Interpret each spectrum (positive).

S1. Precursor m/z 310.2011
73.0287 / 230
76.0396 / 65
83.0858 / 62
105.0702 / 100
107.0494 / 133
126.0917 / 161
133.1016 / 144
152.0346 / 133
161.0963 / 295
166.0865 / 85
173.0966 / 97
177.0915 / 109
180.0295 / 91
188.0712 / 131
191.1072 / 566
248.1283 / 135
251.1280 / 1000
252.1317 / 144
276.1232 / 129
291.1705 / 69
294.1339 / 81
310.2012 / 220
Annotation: Ion formula probably C17H28NO4+. A better scan would help confirm this. RT 182 s.
Assigned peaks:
310.2012 = C17H28NO4+ (precursor)
251.1280 = C14H19O4+ loss of C3H9N
248.1283 = C14H18NO3+ loss of C3H10O
191.1072 = C12H15O2+
177.0915 = C11H13O2+
166.0865 = C9H12NO2+
161.0963 = C11H13O+
152.0346 = C7H6NO3+
133.1016 = C10H13+
126.0917 = C7H12NO+
107.0494 = C7H7O+
105.0702 = C8H9+
83.0858 = C6H11+
76.0396 = C2H6NO2+
73.0287 = C3H5O2+

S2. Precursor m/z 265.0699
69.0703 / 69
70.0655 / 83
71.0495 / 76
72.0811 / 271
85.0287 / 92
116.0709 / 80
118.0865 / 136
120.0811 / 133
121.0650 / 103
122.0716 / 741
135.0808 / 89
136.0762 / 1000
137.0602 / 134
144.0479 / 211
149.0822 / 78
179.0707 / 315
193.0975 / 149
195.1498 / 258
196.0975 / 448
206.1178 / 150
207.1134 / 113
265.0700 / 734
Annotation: Composition C12H10N4NaO2+; not identified further. Another ion of the same compound would help confirm this. RT 182 s.

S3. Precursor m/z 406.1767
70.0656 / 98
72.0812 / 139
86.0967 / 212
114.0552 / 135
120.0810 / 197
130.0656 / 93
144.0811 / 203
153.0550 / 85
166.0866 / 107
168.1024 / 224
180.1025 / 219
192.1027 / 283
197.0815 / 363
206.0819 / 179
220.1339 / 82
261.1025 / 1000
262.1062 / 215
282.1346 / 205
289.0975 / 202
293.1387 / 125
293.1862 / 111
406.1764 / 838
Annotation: Ion formula probably C23H24N3O4+. RT 186 s.
Assigned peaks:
406.1764 = C23H24N3O4+ (precursor)
289.0975 = C18H13N2O2+
261.1025 = C17H13N2O+
220.1339 = C13H18NO2+
206.0819 = C11H12NO3+
197.0815 = C10H13O4+
192.1027 = C11H14NO2+
180.1025 = C10H14NO2+
168.1024 = C9H14NO2+
166.0866 = C9H12NO2+
153.0550 = C8H9O3+
144.0811 = C10H10N+
130.0656 = C9H8N+
120.0810 = C8H10N+
114.0552 = C5H8NO2+
86.0967 = C5H12N+
72.0812 = C4H10N+
70.0656 = C4H8N+

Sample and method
Sample origin: Homo sapiens
Mass spectrometer: Q Exactive
Preparation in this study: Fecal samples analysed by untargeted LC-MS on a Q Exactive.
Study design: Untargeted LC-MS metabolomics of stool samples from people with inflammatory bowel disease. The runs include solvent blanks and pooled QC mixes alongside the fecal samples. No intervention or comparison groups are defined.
Material: feces
Clinical group: inflammatory bowel disease
Dataset: IBD Stool Samples Metabolomics
Keywords: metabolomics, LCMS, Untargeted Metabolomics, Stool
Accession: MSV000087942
